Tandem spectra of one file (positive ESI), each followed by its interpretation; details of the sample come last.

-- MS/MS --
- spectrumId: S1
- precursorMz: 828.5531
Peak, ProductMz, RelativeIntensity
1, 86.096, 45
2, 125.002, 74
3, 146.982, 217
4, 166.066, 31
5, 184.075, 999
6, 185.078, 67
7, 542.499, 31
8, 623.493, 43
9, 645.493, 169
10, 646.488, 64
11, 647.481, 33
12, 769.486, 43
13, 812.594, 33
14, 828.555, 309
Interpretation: Best ion formula, uncertain: C48H79NO8P+. Confidence 0.50. RT 530 s.

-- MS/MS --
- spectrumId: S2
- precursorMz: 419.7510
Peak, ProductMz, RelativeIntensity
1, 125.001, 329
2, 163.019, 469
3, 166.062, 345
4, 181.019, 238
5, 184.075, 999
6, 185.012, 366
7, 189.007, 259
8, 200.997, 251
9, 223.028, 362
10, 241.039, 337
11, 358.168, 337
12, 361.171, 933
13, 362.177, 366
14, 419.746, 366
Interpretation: No confident formula. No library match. RT 558 s.

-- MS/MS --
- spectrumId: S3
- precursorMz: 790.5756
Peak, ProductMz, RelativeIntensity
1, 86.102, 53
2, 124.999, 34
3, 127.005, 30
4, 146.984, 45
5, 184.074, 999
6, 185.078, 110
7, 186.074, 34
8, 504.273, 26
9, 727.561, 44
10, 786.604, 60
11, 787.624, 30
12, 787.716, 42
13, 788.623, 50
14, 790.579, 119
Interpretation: Likely the lipid PC O-38:7 (C46H80NO7P, [M+H]+). Confidence 0.75. RT 524 s.

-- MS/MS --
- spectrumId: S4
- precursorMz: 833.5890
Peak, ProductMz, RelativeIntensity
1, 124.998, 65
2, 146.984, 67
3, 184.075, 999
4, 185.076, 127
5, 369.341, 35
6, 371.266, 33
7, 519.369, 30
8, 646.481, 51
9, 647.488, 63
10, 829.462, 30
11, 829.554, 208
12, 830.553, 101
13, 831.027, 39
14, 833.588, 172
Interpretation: The ion is C48H83NO8P+. The selected precursor is its M+1 isotope peak. RT 511 s.

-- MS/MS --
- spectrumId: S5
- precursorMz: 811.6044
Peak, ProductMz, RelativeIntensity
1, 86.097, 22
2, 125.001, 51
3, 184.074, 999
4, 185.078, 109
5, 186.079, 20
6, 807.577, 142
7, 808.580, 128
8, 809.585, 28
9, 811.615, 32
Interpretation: The ion is C46H85NO8P+. The selected precursor is its M+1 isotope peak. RT 515 s.

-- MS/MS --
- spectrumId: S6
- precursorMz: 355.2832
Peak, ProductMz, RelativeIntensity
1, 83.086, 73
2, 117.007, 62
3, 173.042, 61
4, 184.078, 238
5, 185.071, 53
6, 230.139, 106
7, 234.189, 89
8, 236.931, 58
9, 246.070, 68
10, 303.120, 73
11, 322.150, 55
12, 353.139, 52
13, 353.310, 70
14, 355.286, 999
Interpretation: Best ion formula, uncertain: C21H39O4+. A better scan would help confirm this. RT 546 s.

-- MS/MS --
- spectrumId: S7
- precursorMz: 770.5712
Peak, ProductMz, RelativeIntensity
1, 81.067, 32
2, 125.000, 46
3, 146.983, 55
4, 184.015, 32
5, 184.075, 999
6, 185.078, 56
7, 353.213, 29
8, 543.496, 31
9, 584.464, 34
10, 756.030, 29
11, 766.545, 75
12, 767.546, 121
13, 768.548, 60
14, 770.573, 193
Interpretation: C43H81NO8P+; most likely C43H80NO8P as [M+H]+. No structure assigned. Confidence 0.99. RT 533 s.

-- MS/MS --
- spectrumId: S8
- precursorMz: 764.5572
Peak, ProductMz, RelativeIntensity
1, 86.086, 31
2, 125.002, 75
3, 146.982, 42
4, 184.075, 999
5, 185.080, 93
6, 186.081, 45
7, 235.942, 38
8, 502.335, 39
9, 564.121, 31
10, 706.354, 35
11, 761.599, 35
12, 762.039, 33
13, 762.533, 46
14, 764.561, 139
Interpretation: C44H79NO7P+; most likely C44H78NO7P as [M+H]+. No structure assigned. Confidence 0.82. RT 518 s.

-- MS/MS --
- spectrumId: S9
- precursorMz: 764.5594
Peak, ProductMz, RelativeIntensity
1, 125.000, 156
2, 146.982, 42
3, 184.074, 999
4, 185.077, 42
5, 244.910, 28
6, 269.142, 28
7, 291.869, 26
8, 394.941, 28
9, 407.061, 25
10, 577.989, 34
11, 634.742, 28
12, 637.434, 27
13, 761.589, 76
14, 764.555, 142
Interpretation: Best ion formula, uncertain: C44H79NO7P+. RT 512 s.

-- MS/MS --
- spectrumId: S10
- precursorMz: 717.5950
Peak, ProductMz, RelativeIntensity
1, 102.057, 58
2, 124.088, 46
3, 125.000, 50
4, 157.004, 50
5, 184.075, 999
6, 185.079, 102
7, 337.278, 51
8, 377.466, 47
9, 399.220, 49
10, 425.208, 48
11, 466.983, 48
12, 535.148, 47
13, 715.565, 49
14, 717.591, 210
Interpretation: Tentatively the lipid SM 35:1;O2 (C40H81N2O6P, [M+H]+). A better scan would help confirm this. Confidence 0.69. RT 527 s.

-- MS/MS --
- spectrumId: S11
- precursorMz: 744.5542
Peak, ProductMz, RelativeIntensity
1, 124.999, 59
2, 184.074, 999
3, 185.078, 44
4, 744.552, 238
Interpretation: The ion is C41H79NO8P+. A better scan would help confirm this. RT 530 s.

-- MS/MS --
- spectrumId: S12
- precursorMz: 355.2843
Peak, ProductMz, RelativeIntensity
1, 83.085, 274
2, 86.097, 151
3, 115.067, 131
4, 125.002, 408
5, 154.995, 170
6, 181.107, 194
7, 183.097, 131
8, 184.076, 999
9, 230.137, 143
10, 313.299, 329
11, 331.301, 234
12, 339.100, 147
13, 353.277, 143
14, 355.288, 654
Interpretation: Small ions: 86.097 C5H12N+, 83.085 C6H11+. No confident formula. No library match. RT 536 s.

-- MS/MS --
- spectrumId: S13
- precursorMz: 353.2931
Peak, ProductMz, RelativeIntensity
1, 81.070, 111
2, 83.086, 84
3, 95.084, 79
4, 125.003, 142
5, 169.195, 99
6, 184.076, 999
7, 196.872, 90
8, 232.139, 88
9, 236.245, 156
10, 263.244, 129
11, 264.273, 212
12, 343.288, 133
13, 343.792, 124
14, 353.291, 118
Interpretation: Small ions: 169.195 C12H25+, 83.086 C6H11+, 81.070 C6H9+. No confident formula. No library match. RT 535 s.

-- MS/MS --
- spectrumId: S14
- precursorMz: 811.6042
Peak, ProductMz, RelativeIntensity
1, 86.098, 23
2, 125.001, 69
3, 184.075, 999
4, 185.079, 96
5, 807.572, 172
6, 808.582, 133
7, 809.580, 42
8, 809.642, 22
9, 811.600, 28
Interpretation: The ion is C46H85NO8P+. The selected precursor is its M+1 isotope peak. RT 517 s.

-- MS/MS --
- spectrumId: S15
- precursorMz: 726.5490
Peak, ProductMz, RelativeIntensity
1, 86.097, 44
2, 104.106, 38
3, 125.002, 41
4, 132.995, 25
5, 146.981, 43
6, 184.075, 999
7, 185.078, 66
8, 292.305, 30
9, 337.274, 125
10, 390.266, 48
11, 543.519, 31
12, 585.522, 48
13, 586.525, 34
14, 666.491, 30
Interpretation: Tentatively the lipid PE O-36:4 (C41H76NO7P, [M+H]+). Confidence 0.66. RT 514 s.

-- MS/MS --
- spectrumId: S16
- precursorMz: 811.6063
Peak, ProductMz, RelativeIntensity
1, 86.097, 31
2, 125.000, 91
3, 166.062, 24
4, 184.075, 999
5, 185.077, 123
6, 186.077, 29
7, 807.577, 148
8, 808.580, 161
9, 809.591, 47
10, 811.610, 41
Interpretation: The ion is C46H85NO8P+. The selected precursor is its M+1 isotope peak. RT 516 s.

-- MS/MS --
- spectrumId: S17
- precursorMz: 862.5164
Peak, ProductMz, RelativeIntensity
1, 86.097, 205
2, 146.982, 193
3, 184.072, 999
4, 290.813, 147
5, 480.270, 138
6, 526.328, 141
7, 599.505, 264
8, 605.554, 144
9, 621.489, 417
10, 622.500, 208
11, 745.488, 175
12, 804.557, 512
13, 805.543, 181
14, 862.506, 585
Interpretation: Small ions: 86.097 C5H12N+. No confident formula. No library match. RT 536 s.

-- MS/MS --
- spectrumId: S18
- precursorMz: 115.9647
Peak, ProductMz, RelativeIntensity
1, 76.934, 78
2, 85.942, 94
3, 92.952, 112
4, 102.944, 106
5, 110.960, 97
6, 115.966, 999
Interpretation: Reads as inorganic or metal-containing ion. Confidence 0.65. RT 549 s.

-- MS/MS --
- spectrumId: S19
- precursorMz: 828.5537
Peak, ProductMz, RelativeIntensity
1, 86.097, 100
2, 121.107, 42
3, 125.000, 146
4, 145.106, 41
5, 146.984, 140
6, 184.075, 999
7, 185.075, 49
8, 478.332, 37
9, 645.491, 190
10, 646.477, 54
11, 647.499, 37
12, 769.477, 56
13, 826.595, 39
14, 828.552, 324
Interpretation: The ion is C48H79NO8P+. A better scan would help confirm this. RT 531 s.

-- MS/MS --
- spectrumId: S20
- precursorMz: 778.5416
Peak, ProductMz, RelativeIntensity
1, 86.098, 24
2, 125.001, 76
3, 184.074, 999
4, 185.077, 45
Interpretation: Best ion formula, uncertain: C44H77NO8P+. A better scan would help confirm this. RT 535 s.

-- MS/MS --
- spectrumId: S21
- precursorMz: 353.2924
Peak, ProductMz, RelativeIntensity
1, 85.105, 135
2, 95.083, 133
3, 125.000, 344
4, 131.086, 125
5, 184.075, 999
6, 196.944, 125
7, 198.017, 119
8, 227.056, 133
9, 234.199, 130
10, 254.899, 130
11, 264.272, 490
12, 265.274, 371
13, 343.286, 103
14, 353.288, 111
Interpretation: Small ions: 131.086 C10H11+. No confident formula. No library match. RT 529 s.

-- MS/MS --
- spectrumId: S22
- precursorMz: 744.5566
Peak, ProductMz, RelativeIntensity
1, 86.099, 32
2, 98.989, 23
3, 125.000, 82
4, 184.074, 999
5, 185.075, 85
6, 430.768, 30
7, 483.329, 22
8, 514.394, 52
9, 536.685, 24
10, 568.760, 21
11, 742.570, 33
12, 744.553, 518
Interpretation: The ion is C41H79NO8P+. A better scan would help confirm this. RT 513 s.

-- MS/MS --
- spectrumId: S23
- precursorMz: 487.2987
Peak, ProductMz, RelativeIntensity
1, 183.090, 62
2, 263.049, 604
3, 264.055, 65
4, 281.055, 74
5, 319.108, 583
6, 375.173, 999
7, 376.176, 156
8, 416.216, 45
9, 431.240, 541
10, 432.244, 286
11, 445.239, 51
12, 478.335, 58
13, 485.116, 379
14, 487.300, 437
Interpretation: C29H44O4P+; most likely C29H43O4P as [M+H]+. No structure assigned. A better scan would help confirm this. Confidence 0.79. RT 554 s.
Ranked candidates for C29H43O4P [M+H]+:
- 30% CC(C)(C)c1cc2c(c(C(C)(C)C)c1)OP(=O)(O)Oc1c(cc(C(C)(C)C)cc1C(C)(C)C)C2
- 4% CC(C)(C)c1ccc2c(C(C)(C)C)c1Cc1c(C(C)(C)C)ccc(c1C(C)(C)C)OP(=O)(O)O2
- 3% COP1(=O)Oc2c(cc(C(C)(C)C)cc2C(C)(C)C)-c2cc(C(C)(C)C)cc(C(C)(C)C)c2O1
- 63% other

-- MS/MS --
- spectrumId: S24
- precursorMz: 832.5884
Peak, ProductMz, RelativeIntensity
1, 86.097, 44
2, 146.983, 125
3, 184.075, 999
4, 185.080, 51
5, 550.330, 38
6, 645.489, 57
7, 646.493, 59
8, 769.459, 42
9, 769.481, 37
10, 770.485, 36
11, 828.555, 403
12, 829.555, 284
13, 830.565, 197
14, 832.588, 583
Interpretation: The ion is C48H83NO8P+. A better scan would help confirm this. RT 520 s.

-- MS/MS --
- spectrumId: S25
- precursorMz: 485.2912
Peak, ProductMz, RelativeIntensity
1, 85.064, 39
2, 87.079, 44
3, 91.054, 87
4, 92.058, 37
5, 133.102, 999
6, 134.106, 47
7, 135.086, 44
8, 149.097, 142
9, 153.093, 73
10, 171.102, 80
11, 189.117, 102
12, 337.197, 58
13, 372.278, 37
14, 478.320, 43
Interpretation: Best ion formula, uncertain: C29H41O6+. RT 541 s.

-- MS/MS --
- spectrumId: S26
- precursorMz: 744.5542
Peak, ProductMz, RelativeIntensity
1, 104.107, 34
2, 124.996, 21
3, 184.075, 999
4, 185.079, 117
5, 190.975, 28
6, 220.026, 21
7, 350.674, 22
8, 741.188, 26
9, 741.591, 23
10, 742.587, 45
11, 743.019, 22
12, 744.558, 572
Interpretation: C41H79NO8P+; most likely C41H78NO8P as [M+H]+. No structure assigned. A better scan would help confirm this. Confidence 0.93. RT 512 s.

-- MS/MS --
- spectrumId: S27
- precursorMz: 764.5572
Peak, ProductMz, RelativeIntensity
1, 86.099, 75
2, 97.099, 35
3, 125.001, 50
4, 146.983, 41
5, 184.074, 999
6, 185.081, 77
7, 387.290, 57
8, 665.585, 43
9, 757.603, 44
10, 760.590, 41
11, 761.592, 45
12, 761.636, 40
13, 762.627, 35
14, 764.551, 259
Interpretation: Likely the lipid PC O-36:6 (C44H78NO7P, [M+H]+). Confidence 0.79. RT 513 s.

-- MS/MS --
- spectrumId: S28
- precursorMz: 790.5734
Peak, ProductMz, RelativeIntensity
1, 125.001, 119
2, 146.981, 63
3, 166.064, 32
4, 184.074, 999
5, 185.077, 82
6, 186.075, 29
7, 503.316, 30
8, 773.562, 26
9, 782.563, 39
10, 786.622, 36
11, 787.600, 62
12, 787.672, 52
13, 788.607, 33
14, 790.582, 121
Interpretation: Likely the lipid PC O-38:7 (C46H80NO7P, [M+H]+). Confidence 0.75. RT 537 s.

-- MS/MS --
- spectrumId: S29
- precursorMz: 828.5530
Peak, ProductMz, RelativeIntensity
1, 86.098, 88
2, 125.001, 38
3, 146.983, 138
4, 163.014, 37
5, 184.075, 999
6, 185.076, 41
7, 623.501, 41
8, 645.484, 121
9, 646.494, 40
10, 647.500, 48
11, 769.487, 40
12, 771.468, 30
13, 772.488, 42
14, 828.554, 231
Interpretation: Best ion formula, uncertain: C48H79NO8P+. Confidence 0.50. RT 529 s.

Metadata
Mass spectrometer: maXis 4G
Run type: blank
Title: Nobel twin study blood plasma
Accession: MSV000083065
